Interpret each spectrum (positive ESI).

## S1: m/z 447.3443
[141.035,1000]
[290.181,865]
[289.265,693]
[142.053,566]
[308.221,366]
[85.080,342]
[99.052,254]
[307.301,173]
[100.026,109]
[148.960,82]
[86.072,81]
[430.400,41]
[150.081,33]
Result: Best ion formula, uncertain: C28H47O4+. This scan alone may not settle the call. Much of the strong signal is not assigned to this ion. RT 1885 s.

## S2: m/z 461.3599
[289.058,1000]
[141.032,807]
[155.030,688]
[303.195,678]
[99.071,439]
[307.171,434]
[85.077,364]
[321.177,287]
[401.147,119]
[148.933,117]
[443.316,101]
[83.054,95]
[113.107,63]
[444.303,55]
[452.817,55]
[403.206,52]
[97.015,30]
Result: Best ion formula, uncertain: C29H49O4+. Much of the strong signal is not assigned to this ion. RT 1893 s.

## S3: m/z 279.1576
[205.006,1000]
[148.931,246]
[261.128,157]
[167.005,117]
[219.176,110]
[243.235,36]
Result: The ion is C16H23O4+. This scan alone may not settle the call. Much of the strong signal is not assigned to this ion. RT 1909 s.

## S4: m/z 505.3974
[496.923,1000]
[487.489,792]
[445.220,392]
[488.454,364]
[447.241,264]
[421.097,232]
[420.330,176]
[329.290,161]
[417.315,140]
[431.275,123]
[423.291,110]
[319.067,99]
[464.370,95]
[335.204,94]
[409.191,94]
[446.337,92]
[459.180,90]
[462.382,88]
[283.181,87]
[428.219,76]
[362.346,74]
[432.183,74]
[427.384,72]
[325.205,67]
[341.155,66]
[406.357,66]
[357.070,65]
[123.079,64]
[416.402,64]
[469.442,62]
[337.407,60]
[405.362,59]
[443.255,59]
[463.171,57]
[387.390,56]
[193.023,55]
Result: Best ion formula, uncertain: C30H53N2O4+. This scan alone may not settle the call. Much of the strong signal is not assigned to this ion. RT 1911 s.

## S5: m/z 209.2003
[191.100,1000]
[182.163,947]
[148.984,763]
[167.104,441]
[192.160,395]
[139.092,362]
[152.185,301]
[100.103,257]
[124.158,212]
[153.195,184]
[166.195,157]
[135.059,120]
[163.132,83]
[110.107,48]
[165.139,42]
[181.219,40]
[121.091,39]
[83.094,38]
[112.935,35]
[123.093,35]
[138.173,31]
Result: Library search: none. No confident formula. Neutral losses: HNCO to 166.195. RT 1916 s.

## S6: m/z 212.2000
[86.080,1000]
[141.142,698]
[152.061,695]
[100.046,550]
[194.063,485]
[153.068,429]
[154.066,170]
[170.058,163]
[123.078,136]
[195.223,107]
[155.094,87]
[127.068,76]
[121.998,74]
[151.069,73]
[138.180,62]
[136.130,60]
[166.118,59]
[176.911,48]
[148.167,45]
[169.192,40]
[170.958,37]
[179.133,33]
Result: Best ion formula, uncertain: C13H26NO+. This scan alone may not settle the call. Much of the strong signal is not assigned to this ion. RT 1924 s.

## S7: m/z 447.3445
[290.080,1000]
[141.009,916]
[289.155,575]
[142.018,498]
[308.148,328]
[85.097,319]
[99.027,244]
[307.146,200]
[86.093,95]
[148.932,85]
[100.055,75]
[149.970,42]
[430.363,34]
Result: Best ion formula, uncertain: C28H47O4+. This scan alone may not settle the call. Much of the strong signal is not assigned to this ion. RT 1926 s.

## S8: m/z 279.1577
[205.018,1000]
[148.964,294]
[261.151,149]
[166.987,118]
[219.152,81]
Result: The ion is C16H23O4+. This scan alone may not settle the call. Much of the strong signal is not assigned to this ion. RT 1929 s.

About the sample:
Organism: Homo sapiens
Mass spectrometer: LTQ Velos ETD
Run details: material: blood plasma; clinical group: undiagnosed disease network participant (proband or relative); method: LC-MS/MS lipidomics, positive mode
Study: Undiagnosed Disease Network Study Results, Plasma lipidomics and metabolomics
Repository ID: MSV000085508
